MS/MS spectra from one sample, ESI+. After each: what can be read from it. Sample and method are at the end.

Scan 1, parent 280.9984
ions = {86.9537: 13, 108.9577: (9, "CHO4S+"), 132.9579: (17, "C3HO4S+"), 146.9754: (9, "C4H3O4S+"), 150.9689: (26, "C3H3O5S+"), 158.9777: (11, "CH3O9+"), 174.9682: (100, "C5H3O5S+"), 176.9826: 13, 186.9660: 24, 192.9805: (10, "C5H5O6S+ (C3H4O3 lost)"), 198.9671: 14, 203.0518: 20, 220.9760: (21, "C6H5O7S+ (C2H4O2 lost)"), 234.9898: (10, "C7H7O7S+ (CH2O2 lost)")}
Call: Best ion formula, uncertain: C8H9O9S+. It comes off at 0.8 min.

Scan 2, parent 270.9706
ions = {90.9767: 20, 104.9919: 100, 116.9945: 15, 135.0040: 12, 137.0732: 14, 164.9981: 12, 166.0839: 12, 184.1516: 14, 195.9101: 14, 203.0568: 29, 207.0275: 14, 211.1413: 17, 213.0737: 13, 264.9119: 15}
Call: No confident formula. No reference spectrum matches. It comes off at 0.8 min.

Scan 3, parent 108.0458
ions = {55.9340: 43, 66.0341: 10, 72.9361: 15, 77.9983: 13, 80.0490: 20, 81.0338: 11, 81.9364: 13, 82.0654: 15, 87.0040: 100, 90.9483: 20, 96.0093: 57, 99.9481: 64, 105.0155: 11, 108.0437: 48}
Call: Best ion formula, uncertain: C6H6NO+. This ion alone may not settle the call. Much of the strong signal is not assigned to this ion. It comes off at 0.9 min.

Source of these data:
Acquired on: Xevo G2 Q-Tof
Sample: run type: medium control; treatment: SAHA (HDAC inhibitor)
Dataset: Stachybotrys at
